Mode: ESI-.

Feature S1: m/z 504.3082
# MAJOR, above 50% of base peak
202.079, 203.087
# MODERATE, 15-50%
201.072, 279.233 [C18H31O2-]
# MINOR, below 15%
60.018, 61.988, 78.959 [O3P-], 113.061, 224.070, 504.312 [precursor]
Which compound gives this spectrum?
A weak lead: LPE 20:2, C25H48NO7P, [M-H]-. Estimated probability 0.65. Eluted at 34 s. Energy setting: 40.

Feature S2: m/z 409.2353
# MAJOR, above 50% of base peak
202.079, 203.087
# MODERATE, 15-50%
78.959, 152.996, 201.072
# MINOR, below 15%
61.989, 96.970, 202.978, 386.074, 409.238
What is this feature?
Ion formula C19H38O7P-; adduct and structure open. Eluted at 34 s. Energy setting: 40.

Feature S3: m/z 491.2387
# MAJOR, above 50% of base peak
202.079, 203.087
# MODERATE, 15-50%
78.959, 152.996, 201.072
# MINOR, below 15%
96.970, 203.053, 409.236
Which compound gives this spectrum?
Unassigned. Eluted at 34 s. Energy setting: 40.

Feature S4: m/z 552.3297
# MAJOR, above 50% of base peak
202.079, 203.087
# MODERATE, 15-50%
201.071
# MINOR, below 15%
59.014 [C2H3O2-], 64.971, 68.882, 219.082, 253.217 [C16H29O2-], 416.953, 478.295 [C23H45NO7P- (C3H6O2 lost)]
What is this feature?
Ion formula probably C26H51NO9P-. Class: Glycerophospholipids. Estimated probability 0.78. Eluted at 34 s. Energy setting: 40.

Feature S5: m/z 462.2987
# MAJOR, above 50% of base peak
202.079, 203.087
# MODERATE, 15-50%
201.071
# MINOR, below 15%
78.959 [O3P-], 140.012, 462.301 [precursor]
Best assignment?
C23H45NO6P-; most likely C23H46NO6P as [M-H]-. No structure assigned. Estimated probability 0.94. Eluted at 35 s. Energy setting: 40.

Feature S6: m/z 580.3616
# MAJOR, above 50% of base peak
202.079, 203.087
# MODERATE, 15-50%
201.071, 281.248 [C18H33O2-], 506.324
# MINOR, below 15%
59.014 [C2H3O2-], 61.988, 78.959 [O3P-], 146.966, 196.093, 201.017, 203.052, 219.084
Annotation?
A weak lead: LPC 18:1, C26H52NO7P, [M+CH3COO]-. Estimated probability 0.58. Eluted at 35 s. Energy setting: 40.

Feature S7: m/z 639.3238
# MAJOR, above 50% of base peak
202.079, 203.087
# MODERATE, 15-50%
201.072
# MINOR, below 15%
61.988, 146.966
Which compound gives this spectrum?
Tentative formulas, best first: C42H43N2O4- 0.09. Eluted at 36 s. Energy setting: 40.

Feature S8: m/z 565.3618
# MAJOR, above 50% of base peak
202.079, 203.087
# MODERATE, 15-50%
201.072
# MINOR, below 15%
61.988, 73.033, 78.960, 102.077, 146.967, 283.264 [C18H35O2-], 482.927, 508.339
Annotation?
C27H54N2O8P-; most likely C27H55N2O8P as [M-H]-. No structure assigned. Estimated probability 0.80. Eluted at 37 s. Energy setting: 40.
Chance of each structure for C27H55N2O8P [M-H]-: CCCCCCCCCCCCCCCCCC(=O)OCC(COP(=O)([O-])OCC[N+](C)(C)C)OC(N)=O (in silico) (17%) | something else (83%)

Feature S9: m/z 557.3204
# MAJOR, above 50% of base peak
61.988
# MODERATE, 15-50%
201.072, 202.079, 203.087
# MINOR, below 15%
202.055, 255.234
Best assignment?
Tentative formulas, best first: C24H50N2O10P- 0.22. Eluted at 42 s. Energy setting: 40.

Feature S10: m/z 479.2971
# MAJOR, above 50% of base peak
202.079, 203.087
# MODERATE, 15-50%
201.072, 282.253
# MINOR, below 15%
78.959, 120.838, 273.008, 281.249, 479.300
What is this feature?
Probably LPE 18:1, C23H46NO7P, as [M-H]-. What was isolated is the M+1 isotope of that ion. Estimated probability 0.89. Eluted at 42 s. Energy setting: 40.

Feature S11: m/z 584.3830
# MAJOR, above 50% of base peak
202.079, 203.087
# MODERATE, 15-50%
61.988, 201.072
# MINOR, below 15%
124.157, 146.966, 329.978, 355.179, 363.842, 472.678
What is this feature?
Tentative formulas, best first: C30H55N3O6P- 0.10. Eluted at 43 s. Energy setting: 40.

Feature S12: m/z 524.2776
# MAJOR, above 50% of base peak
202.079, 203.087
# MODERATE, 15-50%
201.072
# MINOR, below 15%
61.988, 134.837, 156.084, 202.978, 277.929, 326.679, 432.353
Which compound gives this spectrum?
Ion formula probably C27H43NO7P-. Estimated probability 0.57. Eluted at 44 s. Energy setting: 40.

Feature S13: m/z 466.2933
# MAJOR, above 50% of base peak
202.079, 203.087
# MODERATE, 15-50%
201.072
# MINOR, below 15%
78.959 [O3P-], 90.098, 125.096, 229.823, 241.218 [C15H29O2-], 269.249 [C17H33O2- (C5H12NO5P lost)]
Best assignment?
C22H45NO7P-; most likely C22H46NO7P as [M-H]-. No structure assigned. Class: Glycerophospholipids. Estimated probability 0.94. Eluted at 46 s. Energy setting: 40.

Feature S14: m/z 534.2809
# MAJOR, above 50% of base peak
202.079, 203.087
# MODERATE, 15-50%
201.072
# MINOR, below 15%
53.965, 124.829, 127.912, 146.967, 255.234 [C16H31O2-], 363.379, 452.277 [C19H44NNaO7P- (C4H2O2 lost)]
Identity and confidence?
A weak lead: LPE 17:0, C22H46NO7P, [M-H+HCOONa]-. Another ion of the same compound would help confirm this. Estimated probability 0.57. Eluted at 47 s. Energy setting: 40.

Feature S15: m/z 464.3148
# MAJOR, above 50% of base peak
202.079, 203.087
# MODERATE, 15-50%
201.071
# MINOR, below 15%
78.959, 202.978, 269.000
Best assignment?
Ion formula C23H47NO6P-; adduct and structure open. Eluted at 48 s. Energy setting: 40.

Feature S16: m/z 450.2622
# MAJOR, above 50% of base peak
202.079, 203.087
# MODERATE, 15-50%
201.071
# MINOR, below 15%
182.983, 203.051, 236.144, 253.217 [C16H29O2- (C5H12NO5P lost)], 269.145
Identity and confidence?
Ion formula probably C21H41NO7P-. Class: Glycerophospholipids. Estimated probability 0.58. Eluted at 48 s. Energy setting: 40.

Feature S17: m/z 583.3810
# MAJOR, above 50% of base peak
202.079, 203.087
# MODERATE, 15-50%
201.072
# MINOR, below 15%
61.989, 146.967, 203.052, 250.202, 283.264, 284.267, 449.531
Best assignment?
Ion formula C28H57NO9P-; adduct and structure open. Class: Glycerophospholipids. What was isolated is the M+1 isotope of that ion. Estimated probability 0.98. Eluted at 51 s. Energy setting: 40.

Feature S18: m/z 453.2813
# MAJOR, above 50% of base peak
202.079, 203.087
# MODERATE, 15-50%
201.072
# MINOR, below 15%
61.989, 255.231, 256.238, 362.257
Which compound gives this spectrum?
Ion formula C21H43NO7P-; adduct and structure open. Class: Glycerophospholipids. What was isolated is the M+1 isotope of that ion. Estimated probability 0.96. Eluted at 58 s. Energy setting: 40.

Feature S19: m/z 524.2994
# MAJOR, above 50% of base peak
202.079, 203.087
# MODERATE, 15-50%
152.996 [C3H6O5P-], 201.072
# MINOR, below 15%
61.988, 78.959 [O3P-], 164.963, 190.775, 202.978, 216.045, 437.266
What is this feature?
Ion formula probably C24H47NO9P-. This spectrum alone may not be enough to confirm it. Estimated probability 0.82. Eluted at 71 s. Energy setting: 40.

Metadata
MS platform: Thermo Orbitrap Exploris 120
This injection: run type: pooled QC; method: QC scan range m/z 390-1050; chromatography: HILIC; Atlantis Premier BEH Z-HILIC Column (2.1 × 100 mm, 1.7 μm); material: Colon
Dataset: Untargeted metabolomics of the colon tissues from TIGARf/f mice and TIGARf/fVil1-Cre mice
